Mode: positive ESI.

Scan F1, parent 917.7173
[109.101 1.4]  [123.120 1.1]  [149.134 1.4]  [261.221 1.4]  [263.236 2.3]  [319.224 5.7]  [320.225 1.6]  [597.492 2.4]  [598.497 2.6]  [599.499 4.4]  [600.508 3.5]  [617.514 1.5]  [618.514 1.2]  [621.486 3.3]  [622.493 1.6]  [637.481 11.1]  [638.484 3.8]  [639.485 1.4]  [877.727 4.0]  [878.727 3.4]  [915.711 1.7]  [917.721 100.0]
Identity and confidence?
Ion formula probably C57H98NaO7+. Retention time: 10.3 min.

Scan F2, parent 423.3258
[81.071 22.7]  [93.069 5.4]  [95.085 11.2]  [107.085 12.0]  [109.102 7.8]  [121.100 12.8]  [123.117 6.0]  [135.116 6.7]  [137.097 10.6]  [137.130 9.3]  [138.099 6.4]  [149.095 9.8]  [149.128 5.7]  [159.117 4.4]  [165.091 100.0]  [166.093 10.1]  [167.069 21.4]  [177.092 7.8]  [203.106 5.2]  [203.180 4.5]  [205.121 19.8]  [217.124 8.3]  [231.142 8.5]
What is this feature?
Ion formula probably C29H43O2+. Likely class: Prenol lipids. (p = 0.69). Retention time: 9.6 min.
Possible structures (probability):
  Vatiquinone, CC(C)=CCCC(C)=CCCC(C)=CCCC(C)(O)CCC1=C(C)C(=O)C(C)=C(C)C1=O as [M+H-H2O]+ 0.07
  CC(C=CC1C(C)CCCC1(C)C)=CC=CC1(C)CCc2c(C)c(O)c(C)c(C)c2O1 as [M+H]+ 0.06
  CC(C)=CCCC(C)=CCCC(C)=CC=CC1(C)CCc2c(C)c(O)c(C)c(C)c2O1 as [M+H]+ (in silico) 0.04
  something else 0.83

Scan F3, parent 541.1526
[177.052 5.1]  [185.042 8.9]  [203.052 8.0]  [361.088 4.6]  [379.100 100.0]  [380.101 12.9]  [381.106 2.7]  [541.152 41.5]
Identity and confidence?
Tentatively COc1cc(C=CC(=O)OCC2OC(CO)(OC3OC(CO)C(O)C(O)C3O)C(O)C2O)ccc1O or a related isomer (C22H30O14, [M+Na]+). Likely class: Cinnamic acids and derivatives. (p = 0.52). Retention time: 3.3 min.
Possible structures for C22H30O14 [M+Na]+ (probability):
  Arillatose B, COc1cc(C=CC(=O)OCC2OC(OC3(CO)OC(CO)C(O)C3O)C(O)C(O)C2O)ccc1O 0.17
  COc1cc(C=CC(=O)OCC2OC(CO)(OC3OC(CO)C(O)C(O)C3O)C(O)C2O)ccc1O 0.06
  Sibiricose A5, COc1cc(C=CC(=O)OC2C(O)C(CO)OC2(CO)OC2OC(CO)C(O)C(O)C2O)ccc1O 0.05
  something else 0.72

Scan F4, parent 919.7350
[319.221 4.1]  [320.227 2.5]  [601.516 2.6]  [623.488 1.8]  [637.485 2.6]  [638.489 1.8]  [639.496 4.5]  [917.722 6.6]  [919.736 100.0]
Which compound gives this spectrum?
Ion formula probably C57H100NaO7+. Retention time: 13.1 min.

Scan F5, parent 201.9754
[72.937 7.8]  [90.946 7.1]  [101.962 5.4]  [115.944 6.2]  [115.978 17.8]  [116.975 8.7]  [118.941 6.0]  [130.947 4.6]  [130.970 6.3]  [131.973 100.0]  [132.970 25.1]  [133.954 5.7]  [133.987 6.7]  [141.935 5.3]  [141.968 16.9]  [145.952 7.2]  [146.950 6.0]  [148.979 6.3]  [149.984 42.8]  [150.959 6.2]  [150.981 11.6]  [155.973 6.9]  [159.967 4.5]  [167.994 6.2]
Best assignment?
Reads as inorganic or metal-containing ion. (p = 0.65). Retention time: 13.4 min.

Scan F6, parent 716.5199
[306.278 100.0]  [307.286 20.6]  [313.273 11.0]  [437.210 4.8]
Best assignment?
Peaks explained: 313.273 C19H37O3+, 306.278 C20H36NO+. Tentatively LNAPE 16:0/N-18:2, CCCCCC=CCC=CCCCCCCCC(=O)NCCOP(=O)(O)OCC(O)COC(=O)CCCCCCCCCCCCCCC or a related isomer (C39H74NO8P, [M+H]+). Likely class: Glycerophospholipids. (p = 0.69). Retention time: 7.8 min.
Possible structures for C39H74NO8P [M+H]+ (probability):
  LNAPE 16:0/N-18:2, CCCCCC=CCC=CCCCCCCCC(=O)NCCOP(=O)(O)OCC(O)COC(=O)CCCCCCCCCCCCCCC 0.69
  CCCCCC=CCC=CCCCCCCCC(=O)NCCOP(=O)(O)OCC(COCCCCCCCCCCCCCC)OC(C)=O 0.08
  CCCCCC=CCC=CCCCCCCCC(=O)NCCOP(=O)(O)OCC(COCCCCCCCCCCC(C)C)OC(=O)CC 0.04
  something else 0.19

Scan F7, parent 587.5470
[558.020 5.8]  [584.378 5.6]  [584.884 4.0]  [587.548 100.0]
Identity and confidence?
Composition C36H72N2NaO2+; not identified further. Another ion of the same compound would help confirm this. Retention time: 8.9 min.

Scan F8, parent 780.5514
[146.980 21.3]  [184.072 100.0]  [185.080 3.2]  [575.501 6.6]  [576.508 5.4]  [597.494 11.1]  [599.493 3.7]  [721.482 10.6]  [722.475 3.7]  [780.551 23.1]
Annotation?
Ion formula probably C42H80NNaO8P+. Likely class: Glycerophospholipids. (p = 0.62). Retention time: 9.6 min.

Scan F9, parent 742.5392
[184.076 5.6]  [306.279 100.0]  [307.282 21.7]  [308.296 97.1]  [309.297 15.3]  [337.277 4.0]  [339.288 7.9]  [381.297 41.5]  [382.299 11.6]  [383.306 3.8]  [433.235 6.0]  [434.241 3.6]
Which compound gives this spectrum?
Assigned ions: 381.297 C23H41O4+, 339.288 C21H39O3+, 306.279 C20H36NO+. Ion formula probably C41H77NO8P+. Retention time: 9.1 min.

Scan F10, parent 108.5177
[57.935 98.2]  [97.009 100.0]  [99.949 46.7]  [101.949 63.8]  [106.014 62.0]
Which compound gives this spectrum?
Reads as inorganic or metal-containing ion. (p = 0.80). Retention time: 13.2 min.

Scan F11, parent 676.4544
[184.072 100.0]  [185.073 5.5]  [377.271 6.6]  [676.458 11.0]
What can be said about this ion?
Probably PS O-29:2, C35H66NO9P, as [M+H]+. (p = 0.86). Retention time: 8.1 min.

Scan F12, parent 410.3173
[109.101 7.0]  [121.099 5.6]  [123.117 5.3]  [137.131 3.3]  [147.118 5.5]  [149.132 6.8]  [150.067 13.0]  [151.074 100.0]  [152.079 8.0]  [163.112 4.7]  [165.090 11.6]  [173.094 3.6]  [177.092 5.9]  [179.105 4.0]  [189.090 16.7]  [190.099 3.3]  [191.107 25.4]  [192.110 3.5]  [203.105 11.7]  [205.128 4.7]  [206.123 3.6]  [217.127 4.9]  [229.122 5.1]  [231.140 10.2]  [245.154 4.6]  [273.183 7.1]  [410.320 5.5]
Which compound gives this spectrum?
Low-mass fragments fit 149.132 C11H17+, 123.117 C9H15+, 109.101 C8H13+. Retention time: 9.8 min.

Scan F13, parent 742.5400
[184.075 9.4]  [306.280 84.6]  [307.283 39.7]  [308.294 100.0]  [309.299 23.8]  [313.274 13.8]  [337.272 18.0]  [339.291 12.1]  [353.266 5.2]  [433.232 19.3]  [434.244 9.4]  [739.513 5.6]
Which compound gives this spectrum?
Ion formula probably C41H77NO8P+. Likely class: Glycerophospholipids. (p = 0.68). Retention time: 8.4 min.
Possible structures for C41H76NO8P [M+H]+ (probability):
  LNAPE 18:1/N-18:2, CCCCCC=CCC=CCCCCCCCC(=O)NCCOP(=O)(O)OCC(O)COC(=O)CCCCCCCC=CCCCCCCCC 0.30
  something else 0.70

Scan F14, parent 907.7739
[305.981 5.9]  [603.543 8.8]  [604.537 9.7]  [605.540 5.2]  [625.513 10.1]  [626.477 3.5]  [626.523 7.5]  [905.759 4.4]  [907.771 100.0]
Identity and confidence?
Ion formula probably C57H104NaO6+. Retention time: 9.5 min.

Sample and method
Source given for the study: food metagenome
Instrument: maXis
Study design: Food and beverage samples from Italy, including plants, insects, dairy and processed foods, were profiled by untargeted LC-MS/MS after ethanol-water extraction. The design is a survey of many food types, with no treatment groups.
Sample metadata: extract: ethanol-water (19:1); method: C18 reverse phase, positive ESI, maXis Impact HD; material: rice cakes; food source: plant
Dataset: GFOP - Food - Italy - Italy plate2
